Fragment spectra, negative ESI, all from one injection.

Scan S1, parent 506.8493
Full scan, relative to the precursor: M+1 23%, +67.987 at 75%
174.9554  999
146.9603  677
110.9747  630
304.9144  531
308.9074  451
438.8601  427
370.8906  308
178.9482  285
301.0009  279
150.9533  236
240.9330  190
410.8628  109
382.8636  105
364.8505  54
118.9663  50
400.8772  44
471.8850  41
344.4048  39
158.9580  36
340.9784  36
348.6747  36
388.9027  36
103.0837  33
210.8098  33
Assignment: Reads as inorganic or metal-containing ion. Confidence 0.80. Retention time: 709 s. Collision energy 40.

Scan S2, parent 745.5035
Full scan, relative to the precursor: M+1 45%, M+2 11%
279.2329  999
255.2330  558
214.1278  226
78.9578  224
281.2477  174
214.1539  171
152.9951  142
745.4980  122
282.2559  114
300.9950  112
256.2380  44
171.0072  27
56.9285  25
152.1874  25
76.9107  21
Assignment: The ion is C40H74O10P-. A better scan would help confirm this. Retention time: 709 s. Collision energy 40.

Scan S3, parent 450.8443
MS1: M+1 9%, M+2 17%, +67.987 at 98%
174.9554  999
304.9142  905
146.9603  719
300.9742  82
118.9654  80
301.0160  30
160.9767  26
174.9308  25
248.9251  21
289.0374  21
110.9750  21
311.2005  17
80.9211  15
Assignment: Reads as inorganic or metal-containing ion. Confidence 0.80. Retention time: 709 s. Collision energy 40.

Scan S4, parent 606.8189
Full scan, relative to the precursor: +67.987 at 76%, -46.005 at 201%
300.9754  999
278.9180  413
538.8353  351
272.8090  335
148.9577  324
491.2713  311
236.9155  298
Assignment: Reads as inorganic or metal-containing ion. Confidence 0.65. Retention time: 709 s. Collision energy 40.

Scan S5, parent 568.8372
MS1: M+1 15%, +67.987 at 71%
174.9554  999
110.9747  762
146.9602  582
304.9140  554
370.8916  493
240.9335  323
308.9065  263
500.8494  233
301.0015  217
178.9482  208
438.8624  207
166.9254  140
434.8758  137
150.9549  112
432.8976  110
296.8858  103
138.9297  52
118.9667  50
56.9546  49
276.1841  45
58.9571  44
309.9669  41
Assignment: Reads as inorganic or metal-containing ion. Confidence 0.80. Retention time: 709 s. Collision energy 40.

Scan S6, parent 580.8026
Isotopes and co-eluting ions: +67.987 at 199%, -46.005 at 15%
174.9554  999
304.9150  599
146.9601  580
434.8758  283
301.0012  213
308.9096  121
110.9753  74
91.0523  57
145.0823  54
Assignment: Reads as inorganic or metal-containing ion. Confidence 0.80. Retention time: 709 s. Collision energy 40.

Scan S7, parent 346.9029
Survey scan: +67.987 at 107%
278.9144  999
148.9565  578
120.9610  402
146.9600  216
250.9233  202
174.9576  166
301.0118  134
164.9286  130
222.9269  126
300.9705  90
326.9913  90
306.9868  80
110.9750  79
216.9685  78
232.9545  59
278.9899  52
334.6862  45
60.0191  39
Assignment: Reads as inorganic or metal-containing ion. Confidence 0.80. Retention time: 709 s. Collision energy 40.

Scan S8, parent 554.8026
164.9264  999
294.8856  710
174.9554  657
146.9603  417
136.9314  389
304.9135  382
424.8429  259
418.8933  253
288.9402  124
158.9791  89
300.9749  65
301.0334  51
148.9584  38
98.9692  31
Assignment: Reads as inorganic or metal-containing ion. Confidence 0.80. The spectrum may be mixed. Retention time: 709 s. Collision energy 40.

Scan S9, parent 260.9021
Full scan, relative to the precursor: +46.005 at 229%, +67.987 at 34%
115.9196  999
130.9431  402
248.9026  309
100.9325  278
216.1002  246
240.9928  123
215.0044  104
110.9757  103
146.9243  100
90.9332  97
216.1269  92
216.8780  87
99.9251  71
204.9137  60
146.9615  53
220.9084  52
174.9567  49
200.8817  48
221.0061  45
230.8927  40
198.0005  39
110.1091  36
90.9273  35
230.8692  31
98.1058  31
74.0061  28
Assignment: Reads as inorganic or metal-containing ion. Confidence 0.80. Retention time: 710 s. Collision energy 40.

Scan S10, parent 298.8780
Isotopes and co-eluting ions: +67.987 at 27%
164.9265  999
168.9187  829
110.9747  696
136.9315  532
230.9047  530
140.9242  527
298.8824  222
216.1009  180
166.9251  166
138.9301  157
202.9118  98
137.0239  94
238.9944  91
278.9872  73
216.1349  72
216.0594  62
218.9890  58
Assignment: Reads as inorganic or metal-containing ion. Confidence 0.80. Retention time: 710 s. Collision energy 40.

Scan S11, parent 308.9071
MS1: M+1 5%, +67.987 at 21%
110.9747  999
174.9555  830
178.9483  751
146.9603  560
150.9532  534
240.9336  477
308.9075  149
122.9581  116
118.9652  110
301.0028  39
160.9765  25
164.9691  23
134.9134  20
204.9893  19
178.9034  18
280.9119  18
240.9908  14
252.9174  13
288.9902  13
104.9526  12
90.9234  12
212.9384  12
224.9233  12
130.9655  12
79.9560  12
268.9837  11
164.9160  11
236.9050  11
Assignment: Reads as inorganic or metal-containing ion. Confidence 0.80. Retention time: 710 s. Collision energy 40.

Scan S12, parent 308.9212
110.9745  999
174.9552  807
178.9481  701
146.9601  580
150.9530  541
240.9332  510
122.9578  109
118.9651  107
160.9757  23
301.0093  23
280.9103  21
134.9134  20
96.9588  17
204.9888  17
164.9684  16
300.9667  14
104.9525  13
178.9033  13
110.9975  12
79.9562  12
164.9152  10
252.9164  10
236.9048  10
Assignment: Reads as inorganic or metal-containing ion. Confidence 0.80. The spectrum may be mixed. Retention time: 710 s. Collision energy 40.

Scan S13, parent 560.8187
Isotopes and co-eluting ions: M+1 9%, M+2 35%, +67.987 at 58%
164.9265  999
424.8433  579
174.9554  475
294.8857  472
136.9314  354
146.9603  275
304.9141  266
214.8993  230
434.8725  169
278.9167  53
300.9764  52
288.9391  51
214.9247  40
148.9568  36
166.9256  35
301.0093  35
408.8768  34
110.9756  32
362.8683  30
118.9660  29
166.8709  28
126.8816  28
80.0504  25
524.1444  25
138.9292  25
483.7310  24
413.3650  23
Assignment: Reads as inorganic or metal-containing ion. Confidence 0.80. Retention time: 711 s. Collision energy 40.

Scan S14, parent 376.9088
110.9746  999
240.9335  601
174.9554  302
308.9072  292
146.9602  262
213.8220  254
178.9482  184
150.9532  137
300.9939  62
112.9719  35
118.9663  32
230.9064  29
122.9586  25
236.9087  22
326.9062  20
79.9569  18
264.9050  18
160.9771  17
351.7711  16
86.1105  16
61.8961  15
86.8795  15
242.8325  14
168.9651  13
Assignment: Reads as inorganic or metal-containing ion. Confidence 0.80. The spectrum may be mixed. Retention time: 711 s. Collision energy 40.

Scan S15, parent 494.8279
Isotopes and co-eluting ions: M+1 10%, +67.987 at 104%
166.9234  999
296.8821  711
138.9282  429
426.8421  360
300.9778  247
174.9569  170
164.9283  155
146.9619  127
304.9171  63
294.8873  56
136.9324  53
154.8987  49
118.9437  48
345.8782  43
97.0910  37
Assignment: Reads as inorganic or metal-containing ion. Confidence 0.65. Retention time: 711 s. Collision energy 40.

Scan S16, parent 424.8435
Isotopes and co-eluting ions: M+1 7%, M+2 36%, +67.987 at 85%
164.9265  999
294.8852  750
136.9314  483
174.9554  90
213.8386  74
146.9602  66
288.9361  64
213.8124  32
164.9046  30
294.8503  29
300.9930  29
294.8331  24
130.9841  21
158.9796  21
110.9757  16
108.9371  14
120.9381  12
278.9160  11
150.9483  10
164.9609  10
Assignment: Reads as inorganic or metal-containing ion. Confidence 0.80. Retention time: 711 s. Collision energy 40.

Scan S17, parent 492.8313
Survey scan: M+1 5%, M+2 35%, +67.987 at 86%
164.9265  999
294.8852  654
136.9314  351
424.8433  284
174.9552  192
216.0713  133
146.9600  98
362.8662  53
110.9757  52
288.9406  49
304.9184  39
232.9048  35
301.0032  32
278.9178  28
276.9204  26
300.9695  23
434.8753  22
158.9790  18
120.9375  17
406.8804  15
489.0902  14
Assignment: Reads as inorganic or metal-containing ion. Confidence 0.80. Retention time: 711 s. Collision energy 40.

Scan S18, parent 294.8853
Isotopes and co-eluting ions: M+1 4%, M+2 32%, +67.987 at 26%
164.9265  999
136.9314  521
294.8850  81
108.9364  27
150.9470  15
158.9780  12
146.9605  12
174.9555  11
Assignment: Reads as inorganic or metal-containing ion. Confidence 0.80. Retention time: 711 s. Collision energy 40.

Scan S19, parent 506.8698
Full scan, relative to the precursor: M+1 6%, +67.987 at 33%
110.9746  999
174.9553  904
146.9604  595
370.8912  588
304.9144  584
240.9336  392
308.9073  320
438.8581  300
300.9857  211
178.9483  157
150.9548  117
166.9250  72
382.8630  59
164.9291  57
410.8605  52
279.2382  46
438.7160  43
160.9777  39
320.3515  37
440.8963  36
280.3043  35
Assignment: Reads as inorganic or metal-containing ion. Confidence 0.80. Retention time: 712 s. Collision energy 40.

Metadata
Species: Triticum aestivum
MS platform: Thermo Q Exactive HF-X Orbitrap
Material: grain
Method: negative polarity, C18
Strain: Zhengmai 7698
Extract: 80% methanol
Run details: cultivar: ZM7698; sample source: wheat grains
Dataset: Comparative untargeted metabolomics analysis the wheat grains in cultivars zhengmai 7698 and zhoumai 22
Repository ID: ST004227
